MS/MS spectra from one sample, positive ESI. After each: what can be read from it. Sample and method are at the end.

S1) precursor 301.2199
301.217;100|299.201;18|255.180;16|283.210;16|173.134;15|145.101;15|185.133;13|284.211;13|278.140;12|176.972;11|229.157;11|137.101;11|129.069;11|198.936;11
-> Tentative composition C20H29O2+. A better scan would help confirm this. Observed at 5.9 min.

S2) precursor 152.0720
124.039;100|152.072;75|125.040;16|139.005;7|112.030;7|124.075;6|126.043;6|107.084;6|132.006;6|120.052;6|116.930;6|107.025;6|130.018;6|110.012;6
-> Tentative composition C8H10NO2+. (p = 0.76). Observed at 2.8 min.
Possible structures for C8H9NO2 [M+H]+ (probability): (5-ethoxy-2-methylpyrrol-3-ylidene)methanone, CCOC1=CC(=C=O)C(C)=N1, p=7%; C1=CC2=NOC3(CC3)C2CO1, p=6%; none of these, p=87%
Annotated peaks: 124.039 C6H6NO2+ (C2H4 lost); 124.075 C7H10NO+ (CO lost); 152.072 C8H10NO2+ precursor

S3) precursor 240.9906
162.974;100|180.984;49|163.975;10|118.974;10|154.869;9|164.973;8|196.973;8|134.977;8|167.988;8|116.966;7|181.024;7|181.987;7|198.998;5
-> Likely inorganic or metal-containing ion. (p = 0.80). Observed at 1.0 min.

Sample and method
Source: Cyanobacteria
Mass spectrometer: maXis
Preparation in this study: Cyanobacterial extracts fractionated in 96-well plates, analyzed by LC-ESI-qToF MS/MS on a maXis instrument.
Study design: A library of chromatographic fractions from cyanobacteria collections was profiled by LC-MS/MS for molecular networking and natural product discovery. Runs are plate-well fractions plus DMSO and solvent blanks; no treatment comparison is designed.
Method: LC-ESI-qToF MS/MS, maXis
Title: Cyanobacteria
